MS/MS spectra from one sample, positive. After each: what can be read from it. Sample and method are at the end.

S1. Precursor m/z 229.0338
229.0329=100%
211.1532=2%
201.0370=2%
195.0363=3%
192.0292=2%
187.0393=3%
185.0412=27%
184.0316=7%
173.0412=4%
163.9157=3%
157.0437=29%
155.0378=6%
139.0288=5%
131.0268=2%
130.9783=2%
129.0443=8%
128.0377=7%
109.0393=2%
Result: Low-mass fragments fit 129.0443 C8H5N2+, 109.0393 C5H5N2O+. Retention 3.3 min.

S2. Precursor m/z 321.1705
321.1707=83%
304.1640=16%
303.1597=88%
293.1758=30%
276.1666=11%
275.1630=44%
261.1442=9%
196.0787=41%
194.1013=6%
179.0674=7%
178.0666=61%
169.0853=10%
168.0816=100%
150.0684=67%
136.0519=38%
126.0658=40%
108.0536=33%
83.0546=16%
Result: Neutral losses: CH2O2 to 275.1630. Low-mass fragments fit 168.0816 C12H10N+, 126.0658 C5H8N3O+. Retention 3.3 min.

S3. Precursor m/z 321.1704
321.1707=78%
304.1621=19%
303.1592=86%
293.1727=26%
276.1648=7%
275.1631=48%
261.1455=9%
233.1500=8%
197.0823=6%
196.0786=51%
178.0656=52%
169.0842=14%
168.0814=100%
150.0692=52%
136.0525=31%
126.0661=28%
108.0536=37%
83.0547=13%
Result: Neutral losses: H2O to 303.1592, CO to 293.1727, CH2O2 to 275.1631. Low-mass fragments fit 126.0661 C5H8N3O+. Retention 3.3 min.

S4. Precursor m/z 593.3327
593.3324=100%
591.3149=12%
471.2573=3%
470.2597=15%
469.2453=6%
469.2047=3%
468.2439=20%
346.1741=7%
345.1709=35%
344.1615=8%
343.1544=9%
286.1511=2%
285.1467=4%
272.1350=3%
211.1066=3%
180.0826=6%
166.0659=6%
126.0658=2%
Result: Low-mass fragments fit 166.0659 C12H8N+, 126.0658 C5H8N3O+. Retention 3.5 min.

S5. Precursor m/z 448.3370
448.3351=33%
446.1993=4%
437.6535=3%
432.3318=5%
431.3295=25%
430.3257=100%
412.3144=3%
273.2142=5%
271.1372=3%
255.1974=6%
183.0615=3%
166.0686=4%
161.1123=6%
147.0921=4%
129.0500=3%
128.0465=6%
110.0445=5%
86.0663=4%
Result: Neutral losses: H2O to 430.3257. Retention 3.5 min.

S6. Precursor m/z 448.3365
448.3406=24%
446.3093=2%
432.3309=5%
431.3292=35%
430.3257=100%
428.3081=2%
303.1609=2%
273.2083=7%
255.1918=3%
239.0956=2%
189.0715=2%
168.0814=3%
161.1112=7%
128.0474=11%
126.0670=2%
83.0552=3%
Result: Tentative formulas, best first: C27H47NO2P+ (score 0.14, explains 55%). Retention 3.5 min.

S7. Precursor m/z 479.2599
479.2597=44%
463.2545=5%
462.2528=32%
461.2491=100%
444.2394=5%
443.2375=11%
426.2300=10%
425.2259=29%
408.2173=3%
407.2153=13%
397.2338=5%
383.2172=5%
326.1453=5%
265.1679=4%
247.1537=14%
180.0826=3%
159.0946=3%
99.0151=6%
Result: Neutral losses: 2 H2O to 443.2375, 3 H2O to 425.2259. Tentative formulas, best first: C25H39N2O5S+ (score 0.49, explains 75%). Retention 3.6 min.

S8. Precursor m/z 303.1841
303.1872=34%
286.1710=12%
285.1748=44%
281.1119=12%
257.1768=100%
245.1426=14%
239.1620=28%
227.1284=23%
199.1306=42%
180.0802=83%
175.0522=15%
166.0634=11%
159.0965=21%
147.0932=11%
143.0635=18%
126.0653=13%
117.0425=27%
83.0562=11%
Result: Neutral losses: CH2O2 to 257.1768. Low-mass fragments fit 126.0653 C5H8N3O+. Retention 3.6 min.

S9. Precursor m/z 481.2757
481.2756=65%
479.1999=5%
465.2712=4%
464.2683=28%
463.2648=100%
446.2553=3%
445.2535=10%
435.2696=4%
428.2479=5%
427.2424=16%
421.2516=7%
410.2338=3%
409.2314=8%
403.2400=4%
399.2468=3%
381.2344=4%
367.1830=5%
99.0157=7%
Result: Neutral losses: 2 H2O to 445.2535, 3 H2O to 427.2424. Tentative formulas, best first: C25H41N2O5S+ (score 0.73, explains 84%). Under C25H41N2O5S+: main product ions: 463.2648 C25H39N2O4S+, 445.2535 C25H37N2O3S+, 427.2424 C25H35N2O2S+, 421.2516 C23H37N2O3S+, 409.2314 C25H33N2OS+, 367.1830 C22H27N2OS+. Retention 3.7 min.

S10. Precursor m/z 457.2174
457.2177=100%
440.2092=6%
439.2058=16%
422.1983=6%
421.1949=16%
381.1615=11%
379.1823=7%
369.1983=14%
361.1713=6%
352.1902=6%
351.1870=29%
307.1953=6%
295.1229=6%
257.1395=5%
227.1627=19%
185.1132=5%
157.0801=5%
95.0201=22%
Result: Neutral losses: H2O to 439.2058, 2 H2O to 421.1949. Retention 3.7 min.

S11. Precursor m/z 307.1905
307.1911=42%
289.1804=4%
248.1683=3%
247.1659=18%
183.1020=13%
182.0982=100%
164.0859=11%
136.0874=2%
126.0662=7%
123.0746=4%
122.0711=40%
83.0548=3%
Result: Low-mass fragments fit 122.0711 C6H8N3+. Retention 3.7 min.

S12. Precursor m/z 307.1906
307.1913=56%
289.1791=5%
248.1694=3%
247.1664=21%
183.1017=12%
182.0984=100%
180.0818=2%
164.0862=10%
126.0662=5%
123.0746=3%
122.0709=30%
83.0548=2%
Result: Tentative composition C18H27O4+. This spectrum alone may not be enough to confirm it. Some main peaks are unassigned, so the spectrum may be mixed. Retention 3.7 min.

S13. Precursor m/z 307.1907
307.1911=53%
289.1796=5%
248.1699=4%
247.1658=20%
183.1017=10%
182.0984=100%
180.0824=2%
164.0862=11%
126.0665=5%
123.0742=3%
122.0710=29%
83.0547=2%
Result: Tentative composition C18H27O4+. This spectrum alone may not be enough to confirm it. Some main peaks are unassigned, so the spectrum may be mixed. Retention 3.7 min.

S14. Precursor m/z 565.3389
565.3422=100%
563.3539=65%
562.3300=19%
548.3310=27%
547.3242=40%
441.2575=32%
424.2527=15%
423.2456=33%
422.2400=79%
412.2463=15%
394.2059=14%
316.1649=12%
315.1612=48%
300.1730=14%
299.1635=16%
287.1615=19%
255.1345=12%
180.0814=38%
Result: Neutral losses: H2O to 547.3242. Retention 3.8 min.

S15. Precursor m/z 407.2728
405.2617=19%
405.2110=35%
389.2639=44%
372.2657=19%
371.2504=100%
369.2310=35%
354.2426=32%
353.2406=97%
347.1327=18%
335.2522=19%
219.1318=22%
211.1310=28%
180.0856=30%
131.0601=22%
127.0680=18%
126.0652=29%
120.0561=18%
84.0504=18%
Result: Neutral losses: 2 H2O to 371.2504, 3 H2O to 353.2406. Low-mass fragments fit 131.0601 C8H7N2+. Retention 3.8 min.

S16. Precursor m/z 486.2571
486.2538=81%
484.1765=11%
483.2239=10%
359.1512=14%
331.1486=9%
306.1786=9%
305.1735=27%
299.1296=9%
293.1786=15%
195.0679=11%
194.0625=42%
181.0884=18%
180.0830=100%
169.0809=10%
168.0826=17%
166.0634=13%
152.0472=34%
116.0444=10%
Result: Unknown. Retention 3.9 min.

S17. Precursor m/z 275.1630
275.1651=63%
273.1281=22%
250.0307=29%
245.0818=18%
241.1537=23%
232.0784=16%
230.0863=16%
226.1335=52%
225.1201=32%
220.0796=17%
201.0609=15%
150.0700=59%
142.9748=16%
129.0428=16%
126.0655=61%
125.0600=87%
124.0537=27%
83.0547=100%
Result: Low-mass fragments fit 126.0655 C5H8N3O+, 125.0600 C7H9O2+. Retention 4.0 min.

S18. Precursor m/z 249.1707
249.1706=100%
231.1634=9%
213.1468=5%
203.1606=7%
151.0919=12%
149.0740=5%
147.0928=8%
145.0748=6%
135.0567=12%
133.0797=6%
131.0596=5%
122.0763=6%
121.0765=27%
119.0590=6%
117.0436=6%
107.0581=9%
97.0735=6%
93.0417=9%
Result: Low-mass fragments fit 131.0596 C8H7N2+, 121.0765 C7H9N2+. Retention 4.1 min.

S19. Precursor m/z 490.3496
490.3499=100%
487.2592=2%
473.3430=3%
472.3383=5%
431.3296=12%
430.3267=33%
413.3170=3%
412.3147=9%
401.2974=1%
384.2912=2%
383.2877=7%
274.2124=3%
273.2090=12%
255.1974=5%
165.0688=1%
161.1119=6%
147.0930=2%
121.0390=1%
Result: Neutral losses: H2O to 472.3383, C2H4O2 to 430.3267. Retention 4.1 min.

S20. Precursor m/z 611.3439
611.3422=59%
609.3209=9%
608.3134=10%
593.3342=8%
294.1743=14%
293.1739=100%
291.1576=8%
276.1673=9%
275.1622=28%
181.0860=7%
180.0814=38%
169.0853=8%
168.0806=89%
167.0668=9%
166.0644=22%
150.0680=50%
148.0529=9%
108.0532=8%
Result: No annotation. Retention 4.1 min.

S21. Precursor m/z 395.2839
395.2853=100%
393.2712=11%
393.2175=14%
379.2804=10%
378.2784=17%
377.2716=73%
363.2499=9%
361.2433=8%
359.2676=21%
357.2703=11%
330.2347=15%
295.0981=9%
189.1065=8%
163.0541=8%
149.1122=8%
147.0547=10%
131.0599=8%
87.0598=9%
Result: Neutral losses: H2O to 377.2716. Low-mass fragments fit 131.0599 C8H7N2+. Tentative formulas, best first: C22H40N2O2P+ (score 0.10, explains 43%). Retention 4.1 min.

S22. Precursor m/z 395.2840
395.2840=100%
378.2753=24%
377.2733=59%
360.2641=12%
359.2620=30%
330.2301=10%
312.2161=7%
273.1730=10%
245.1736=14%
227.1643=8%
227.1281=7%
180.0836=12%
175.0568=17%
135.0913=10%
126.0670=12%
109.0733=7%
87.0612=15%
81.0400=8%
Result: Neutral losses: 2 H2O to 359.2620. Low-mass fragments fit 135.0913 C8H11N2+. Retention 4.1 min.

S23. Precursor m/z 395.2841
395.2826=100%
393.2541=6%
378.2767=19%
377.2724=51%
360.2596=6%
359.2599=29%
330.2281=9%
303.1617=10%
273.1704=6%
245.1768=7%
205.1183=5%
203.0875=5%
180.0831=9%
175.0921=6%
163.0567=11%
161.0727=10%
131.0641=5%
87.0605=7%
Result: Neutral losses: H2O to 377.2724, 2 H2O to 359.2599. Retention 4.2 min.

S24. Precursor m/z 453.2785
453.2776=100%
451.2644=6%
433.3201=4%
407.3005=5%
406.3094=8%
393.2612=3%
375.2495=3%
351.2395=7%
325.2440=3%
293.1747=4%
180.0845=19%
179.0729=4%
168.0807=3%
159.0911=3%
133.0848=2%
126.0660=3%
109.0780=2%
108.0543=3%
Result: Low-mass fragments fit 159.0911 C10H11N2+, 126.0660 C5H8N3O+. Possible markers: 159.0911 (tryptophan immonium). Retention 4.2 min.

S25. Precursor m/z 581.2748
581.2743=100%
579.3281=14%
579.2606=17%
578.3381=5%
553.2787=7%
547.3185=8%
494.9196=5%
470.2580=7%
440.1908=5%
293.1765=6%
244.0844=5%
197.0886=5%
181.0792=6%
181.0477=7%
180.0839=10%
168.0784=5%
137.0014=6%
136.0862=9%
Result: Neutral losses: CO to 553.2787. Low-mass fragments fit 136.0862 C7H10N3+. Retention 4.2 min.

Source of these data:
Species: Homo sapiens
Instrument: maXis
This injection: treatment: storage in 95% ethanol; material: feces on swab
Study: 20200205 FecalKit LCMS Evaluation
MassIVE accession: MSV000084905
